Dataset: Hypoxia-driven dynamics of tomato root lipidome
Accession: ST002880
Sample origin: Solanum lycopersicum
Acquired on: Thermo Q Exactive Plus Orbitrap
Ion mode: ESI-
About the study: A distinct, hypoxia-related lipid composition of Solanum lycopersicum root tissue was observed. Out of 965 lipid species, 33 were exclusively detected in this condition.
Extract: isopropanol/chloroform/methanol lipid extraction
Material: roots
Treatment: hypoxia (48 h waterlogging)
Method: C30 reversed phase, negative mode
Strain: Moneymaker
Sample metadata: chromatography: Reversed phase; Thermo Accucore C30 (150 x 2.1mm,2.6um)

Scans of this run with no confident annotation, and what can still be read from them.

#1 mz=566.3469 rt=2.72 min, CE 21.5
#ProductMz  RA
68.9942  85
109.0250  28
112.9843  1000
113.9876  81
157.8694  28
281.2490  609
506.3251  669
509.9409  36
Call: Neutral losses: C2H4O2 to 506.3251. Likely formula C26H52NO7P ([M+HCOO]-, ion C27H53NO9P-). Likely class: Glycerophospholipids. The spectrum may be mixed.

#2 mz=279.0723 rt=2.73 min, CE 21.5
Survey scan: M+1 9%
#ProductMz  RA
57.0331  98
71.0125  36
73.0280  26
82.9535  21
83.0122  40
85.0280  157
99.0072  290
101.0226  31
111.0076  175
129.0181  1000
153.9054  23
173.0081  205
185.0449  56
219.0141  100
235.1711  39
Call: Ion formula C10H15O9-; adduct and structure open.

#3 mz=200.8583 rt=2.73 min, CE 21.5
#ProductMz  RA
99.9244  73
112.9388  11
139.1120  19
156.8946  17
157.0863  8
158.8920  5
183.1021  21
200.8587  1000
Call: Likely inorganic or metal-containing ion.
